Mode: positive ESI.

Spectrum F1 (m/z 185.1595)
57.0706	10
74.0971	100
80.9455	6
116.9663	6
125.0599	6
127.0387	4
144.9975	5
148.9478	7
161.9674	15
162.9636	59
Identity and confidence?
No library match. No confident formula. Elutes at 41 s.

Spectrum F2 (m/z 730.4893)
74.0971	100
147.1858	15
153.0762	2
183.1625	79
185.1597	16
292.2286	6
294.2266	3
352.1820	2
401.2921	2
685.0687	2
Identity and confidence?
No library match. Candidate ion formulas, none certain: C42H68NO9+ 0.56. If right, neutral C42H67NO9, [M+H]+. Under C42H68NO9+: assigned ions: 292.2286 C18H30NO2+, 74.0971 C4H12N+. Elutes at 107 s.

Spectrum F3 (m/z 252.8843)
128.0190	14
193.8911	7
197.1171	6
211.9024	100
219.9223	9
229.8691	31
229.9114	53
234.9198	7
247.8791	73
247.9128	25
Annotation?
Reads as inorganic or metal-containing ion. Elutes at 32 s.

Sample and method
Mass spectrometer: Q Exactive HF
Sample: run type: blank; method: LC-MS/MS positive mode, Q Exactive HF
Study: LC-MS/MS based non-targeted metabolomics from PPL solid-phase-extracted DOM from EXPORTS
